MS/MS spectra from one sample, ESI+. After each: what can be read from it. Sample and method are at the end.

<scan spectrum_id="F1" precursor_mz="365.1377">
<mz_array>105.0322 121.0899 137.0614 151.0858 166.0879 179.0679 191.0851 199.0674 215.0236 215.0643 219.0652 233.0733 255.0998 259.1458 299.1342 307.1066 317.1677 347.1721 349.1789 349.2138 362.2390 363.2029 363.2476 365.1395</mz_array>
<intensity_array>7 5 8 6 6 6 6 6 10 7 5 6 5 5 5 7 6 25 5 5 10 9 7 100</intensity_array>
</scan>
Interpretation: Ion formula probably C20H22NaO5+. This ion alone may not settle the call. It comes off at 163 s.

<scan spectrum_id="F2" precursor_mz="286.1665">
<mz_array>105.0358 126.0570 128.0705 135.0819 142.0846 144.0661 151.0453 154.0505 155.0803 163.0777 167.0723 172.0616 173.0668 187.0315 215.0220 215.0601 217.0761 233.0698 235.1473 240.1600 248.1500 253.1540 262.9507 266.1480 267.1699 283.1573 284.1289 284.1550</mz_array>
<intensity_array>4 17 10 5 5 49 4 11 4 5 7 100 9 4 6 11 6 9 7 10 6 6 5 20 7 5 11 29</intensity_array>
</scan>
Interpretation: C14H24NO5+; most likely C14H23NO5 as [M+H]+. No structure assigned. A better scan would help confirm this. It comes off at 165 s.
Assigned peaks: 128.0705: C6H10NO2+; 135.0819: C9H11O+; 142.0846: C7H12NO2+; 144.0661: C6H10NO3+; 154.0505: C7H8NO3+; 167.0723: C9H11O3+; 172.0616: C7H10NO4+; 240.1600: C13H22NO3+ (CH2O2 lost); 248.1500: C11H22NO5+ (C3H2 lost)

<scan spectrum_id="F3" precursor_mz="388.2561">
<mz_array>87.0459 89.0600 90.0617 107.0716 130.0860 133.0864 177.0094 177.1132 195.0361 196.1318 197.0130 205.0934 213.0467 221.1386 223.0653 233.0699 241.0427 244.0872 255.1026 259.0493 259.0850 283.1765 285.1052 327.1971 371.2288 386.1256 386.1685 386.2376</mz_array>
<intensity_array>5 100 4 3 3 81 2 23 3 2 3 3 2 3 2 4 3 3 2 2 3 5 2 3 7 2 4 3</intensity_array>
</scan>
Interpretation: [M+NH4]+ of C16H34O9, probably Octaethylene glycol, OCCOCCOCCOCCOCCOCCOCCOCCO. Class: Organooxygen compounds. It comes off at 170 s.
Assigned peaks: 87.0459: C4H7O2+; 89.0600: C4H9O2+ from *CCOCCO; 133.0864: C6H13O3+ from *CCOCCOCCO; 177.1132: C8H17O4+ from *CCOCCOCCOCCO; 283.1765: C12H27O7+ from *OCCOCCOCCOCCOCCOCCO; 371.2288: C16H35O9+ (NH3 lost)
Ranked candidates for C16H34O9 [M+NH4]+: Octaethylene glycol, OCCOCCOCCOCCOCCOCCOCCOCCO (0.86); none of these (0.14)

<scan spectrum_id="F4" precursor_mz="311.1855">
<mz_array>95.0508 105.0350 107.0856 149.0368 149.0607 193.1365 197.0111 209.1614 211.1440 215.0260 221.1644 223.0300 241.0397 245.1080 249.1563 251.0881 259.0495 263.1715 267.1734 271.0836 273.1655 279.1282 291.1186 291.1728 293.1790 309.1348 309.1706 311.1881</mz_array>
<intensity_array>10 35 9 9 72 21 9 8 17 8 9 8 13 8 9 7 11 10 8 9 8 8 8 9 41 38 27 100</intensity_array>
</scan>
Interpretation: Ion formula probably C17H27O5+. This ion alone may not settle the call. It comes off at 175 s.

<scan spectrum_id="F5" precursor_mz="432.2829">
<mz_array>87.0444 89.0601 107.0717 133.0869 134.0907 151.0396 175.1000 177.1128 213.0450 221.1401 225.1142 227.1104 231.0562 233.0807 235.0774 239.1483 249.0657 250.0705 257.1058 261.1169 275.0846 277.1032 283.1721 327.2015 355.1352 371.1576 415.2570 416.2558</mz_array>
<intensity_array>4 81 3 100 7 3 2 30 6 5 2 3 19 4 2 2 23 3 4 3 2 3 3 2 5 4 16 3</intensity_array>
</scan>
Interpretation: [M+NH4]+ of C18H38O10, probably Nonaethylene glycol, OCCOCCOCCOCCOCCOCCOCCOCCOCCO. Class: Organooxygen compounds. It comes off at 178 s.
Assigned peaks: 87.0444: C4H7O2+; 89.0601: C4H9O2+ from *CCOCCO; 133.0869: C6H13O3+ from *CCOCCOCCO; 177.1128: C8H17O4+ from *CCOCCOCCOCCO; 221.1401: C10H21O5+ from *CCOCCOCCOCCOCCO; 415.2570: C18H39O10+ (NH3 lost)
Ranked candidates for C18H38O10 [M+NH4]+: Nonaethylene glycol, OCCOCCOCCOCCOCCOCCOCCOCCOCCO (0.87); none of these (0.13)

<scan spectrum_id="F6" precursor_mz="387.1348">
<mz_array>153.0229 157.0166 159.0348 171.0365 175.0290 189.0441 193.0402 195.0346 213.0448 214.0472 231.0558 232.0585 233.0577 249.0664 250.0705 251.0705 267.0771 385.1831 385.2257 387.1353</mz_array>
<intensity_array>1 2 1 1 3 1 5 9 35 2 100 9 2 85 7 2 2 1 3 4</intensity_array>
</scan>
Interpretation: Tentative formulas, best first: C20H20FN2O5+, score 0.09. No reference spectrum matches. It comes off at 178 s.

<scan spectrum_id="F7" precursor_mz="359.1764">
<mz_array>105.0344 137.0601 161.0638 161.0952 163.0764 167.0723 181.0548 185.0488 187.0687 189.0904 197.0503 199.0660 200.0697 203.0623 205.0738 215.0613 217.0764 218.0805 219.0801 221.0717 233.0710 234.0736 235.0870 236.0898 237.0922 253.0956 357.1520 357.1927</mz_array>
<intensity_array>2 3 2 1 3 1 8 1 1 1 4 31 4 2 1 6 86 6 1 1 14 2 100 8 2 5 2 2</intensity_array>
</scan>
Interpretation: Tentative formulas, best first: C20H24FN2O3+, score 0.12. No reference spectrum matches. It comes off at 184 s.

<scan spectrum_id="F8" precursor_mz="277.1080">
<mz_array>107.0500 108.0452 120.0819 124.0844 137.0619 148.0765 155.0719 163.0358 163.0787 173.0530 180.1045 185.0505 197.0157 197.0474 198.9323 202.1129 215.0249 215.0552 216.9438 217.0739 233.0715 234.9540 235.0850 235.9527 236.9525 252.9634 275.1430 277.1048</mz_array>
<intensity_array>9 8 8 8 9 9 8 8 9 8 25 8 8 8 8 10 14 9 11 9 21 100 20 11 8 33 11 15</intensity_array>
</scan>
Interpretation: Ion formula probably C15H17O5+. A better scan would help confirm this. Some main peaks are unassigned, so the spectrum may be mixed. It comes off at 185 s.

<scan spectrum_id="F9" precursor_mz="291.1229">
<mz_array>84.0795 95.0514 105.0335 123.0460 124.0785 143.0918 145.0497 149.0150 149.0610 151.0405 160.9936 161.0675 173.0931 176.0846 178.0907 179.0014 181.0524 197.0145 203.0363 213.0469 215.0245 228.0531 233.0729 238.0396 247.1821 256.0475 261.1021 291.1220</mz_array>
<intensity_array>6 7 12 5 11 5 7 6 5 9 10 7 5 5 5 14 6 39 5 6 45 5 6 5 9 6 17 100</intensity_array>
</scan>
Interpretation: By mass alone: 84.0795 C5H10N+. No confident formula. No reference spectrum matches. It comes off at 190 s.

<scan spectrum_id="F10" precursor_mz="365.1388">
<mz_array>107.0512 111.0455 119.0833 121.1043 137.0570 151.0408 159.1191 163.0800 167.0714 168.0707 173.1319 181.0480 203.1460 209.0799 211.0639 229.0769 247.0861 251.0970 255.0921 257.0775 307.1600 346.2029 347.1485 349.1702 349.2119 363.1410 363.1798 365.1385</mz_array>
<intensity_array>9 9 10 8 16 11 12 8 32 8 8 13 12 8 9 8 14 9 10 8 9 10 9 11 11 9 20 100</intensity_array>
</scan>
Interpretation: Ion formula probably C20H22NaO5+. A better scan would help confirm this. It comes off at 193 s.

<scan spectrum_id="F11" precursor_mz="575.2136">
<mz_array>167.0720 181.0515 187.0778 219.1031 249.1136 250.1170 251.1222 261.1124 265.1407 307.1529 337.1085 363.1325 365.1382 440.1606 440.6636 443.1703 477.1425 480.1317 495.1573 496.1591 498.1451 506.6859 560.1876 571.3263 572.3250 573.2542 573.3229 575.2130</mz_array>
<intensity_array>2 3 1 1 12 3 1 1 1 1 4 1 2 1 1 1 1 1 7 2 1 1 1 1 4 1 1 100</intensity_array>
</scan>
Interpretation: [M+Na]+ of C27H36O12; probably Lyoniside, COc1cc(C2c3c(cc(OC)c(O)c3OC)CC(CO)C2COC2OCC(O)C(O)C2O)cc(OC)c1O or a near isomer. It comes off at 196 s.
Assigned peaks: 167.0720: C9H11O3+; 181.0515: C9H9O4+; 187.0778: C12H11O2+; 219.1031: C13H15O3+; 249.1136: C14H17O4+; 575.2130: C27H36NaO12+ (precursor)
Ranked candidates for C27H36O12 [M+Na]+: Lyoniside, COc1cc(C2c3c(cc(OC)c(O)c3OC)CC(CO)C2COC2OCC(O)C(O)C2O)cc(OC)c1O (0.25); COc1cc(C2c3c(cc(OC)c(OC4OCC(O)C(O)C4O)c3OC)CC(CO)C2CO)cc(OC)c1O (0.05); none of these (0.70)

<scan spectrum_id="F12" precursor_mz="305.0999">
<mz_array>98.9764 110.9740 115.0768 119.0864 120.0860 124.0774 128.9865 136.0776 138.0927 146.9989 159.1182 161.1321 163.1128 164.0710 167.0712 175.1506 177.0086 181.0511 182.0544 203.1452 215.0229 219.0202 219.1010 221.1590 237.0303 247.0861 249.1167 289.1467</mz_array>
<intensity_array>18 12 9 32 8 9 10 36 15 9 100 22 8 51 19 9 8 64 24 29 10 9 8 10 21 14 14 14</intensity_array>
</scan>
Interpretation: By mass alone: 124.0774 C7H10NO+. No confident formula. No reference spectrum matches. It comes off at 196 s.

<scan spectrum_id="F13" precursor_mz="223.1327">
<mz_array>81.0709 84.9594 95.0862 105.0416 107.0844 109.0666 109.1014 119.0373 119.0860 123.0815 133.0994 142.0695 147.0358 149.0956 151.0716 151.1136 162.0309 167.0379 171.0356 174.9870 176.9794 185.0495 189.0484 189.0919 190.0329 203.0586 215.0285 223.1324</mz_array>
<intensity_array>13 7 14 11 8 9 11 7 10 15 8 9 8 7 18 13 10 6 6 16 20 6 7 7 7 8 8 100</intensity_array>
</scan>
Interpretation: Ion formula probably C13H19O3+. It comes off at 203 s.

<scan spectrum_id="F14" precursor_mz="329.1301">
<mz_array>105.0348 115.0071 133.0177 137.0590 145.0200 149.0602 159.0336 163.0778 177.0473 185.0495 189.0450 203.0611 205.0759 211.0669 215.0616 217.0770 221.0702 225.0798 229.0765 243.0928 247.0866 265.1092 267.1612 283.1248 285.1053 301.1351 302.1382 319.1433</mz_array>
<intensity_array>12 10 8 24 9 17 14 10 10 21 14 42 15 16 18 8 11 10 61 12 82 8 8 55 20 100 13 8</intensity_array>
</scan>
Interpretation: Losses from the precursor: CO to 301.1351, CH2O2 to 283.1248. Tentative formulas, best first: C18H18FN2O3+, score 0.72. The first would be C18H17FN2O3 as [M+H]+. Assuming C18H18FN2O3+: assigned ions: 301.1351 C17H18FN2O2+, 285.1053 C16H14FN2O2+, 283.1248 C17H16FN2O+, 211.0669 C13H8FN2+, 203.0611 C11H8FN2O+, 189.0450 C10H6FN2O+, 185.0495 C11H6FN2+, 177.0473 C9H6FN2O+, 163.0778 C7H12FO3+, 137.0590 C8H9O2+. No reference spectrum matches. It comes off at 203 s.

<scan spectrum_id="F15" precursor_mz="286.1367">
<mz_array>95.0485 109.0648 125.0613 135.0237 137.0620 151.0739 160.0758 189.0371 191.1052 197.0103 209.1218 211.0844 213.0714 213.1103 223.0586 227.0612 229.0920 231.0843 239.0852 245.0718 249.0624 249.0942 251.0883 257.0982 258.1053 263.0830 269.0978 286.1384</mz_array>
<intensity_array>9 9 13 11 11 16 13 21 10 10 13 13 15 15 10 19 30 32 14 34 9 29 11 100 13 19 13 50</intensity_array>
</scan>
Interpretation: Losses from the precursor: C2H4 to 258.1053, C3H9N to 227.0612. No confident formula. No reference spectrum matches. It comes off at 205 s.

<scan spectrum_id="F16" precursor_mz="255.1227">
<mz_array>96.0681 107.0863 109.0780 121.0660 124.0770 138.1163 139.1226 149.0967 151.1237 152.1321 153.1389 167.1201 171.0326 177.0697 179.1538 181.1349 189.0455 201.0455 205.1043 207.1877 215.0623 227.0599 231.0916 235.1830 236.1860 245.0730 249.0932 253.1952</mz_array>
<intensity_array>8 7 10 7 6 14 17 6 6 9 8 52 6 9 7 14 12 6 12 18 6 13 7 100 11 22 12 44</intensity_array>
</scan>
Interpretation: Ion formula probably C13H19O5+. A better scan would help confirm this. Some main peaks are unassigned, so the spectrum may be mixed. It comes off at 209 s.

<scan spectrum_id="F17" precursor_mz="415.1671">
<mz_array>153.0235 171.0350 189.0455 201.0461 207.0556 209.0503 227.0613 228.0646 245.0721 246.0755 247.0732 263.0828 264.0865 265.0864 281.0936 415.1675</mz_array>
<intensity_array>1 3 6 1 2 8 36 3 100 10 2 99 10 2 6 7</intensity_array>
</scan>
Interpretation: Tentative formulas, best first: C22H27N2O4S+, score 0.21. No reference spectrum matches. It comes off at 212 s.

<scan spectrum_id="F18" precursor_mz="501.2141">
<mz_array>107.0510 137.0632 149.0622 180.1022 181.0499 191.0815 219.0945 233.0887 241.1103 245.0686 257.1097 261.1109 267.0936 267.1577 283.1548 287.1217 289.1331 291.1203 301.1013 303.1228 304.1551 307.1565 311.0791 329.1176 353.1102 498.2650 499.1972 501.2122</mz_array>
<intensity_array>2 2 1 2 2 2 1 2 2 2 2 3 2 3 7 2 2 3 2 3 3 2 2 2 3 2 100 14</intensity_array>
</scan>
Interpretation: Ion formula probably C25H34NaO9+. It comes off at 218 s.

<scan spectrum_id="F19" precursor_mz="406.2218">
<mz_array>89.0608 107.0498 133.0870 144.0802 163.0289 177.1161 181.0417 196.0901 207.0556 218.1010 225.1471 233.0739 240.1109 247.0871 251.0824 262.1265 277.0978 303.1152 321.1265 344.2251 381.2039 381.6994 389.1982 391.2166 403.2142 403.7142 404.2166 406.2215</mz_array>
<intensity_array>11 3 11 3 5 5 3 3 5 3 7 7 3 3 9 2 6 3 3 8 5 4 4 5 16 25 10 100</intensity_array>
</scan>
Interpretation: Ion formula probably C22H32NO6+. This ion alone may not settle the call. It comes off at 219 s.

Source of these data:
Organism or sample type: Homo sapiens
Mass spectrometer: impact
This injection: method: C18 RP-UHPLC, positive mode, Bruker Maxis Impact; material: Urine
Data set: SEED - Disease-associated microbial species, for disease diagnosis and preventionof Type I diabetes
Keywords: SEED Grants, GNPS, Metabolomics, Type 1 Diabetes
Accession: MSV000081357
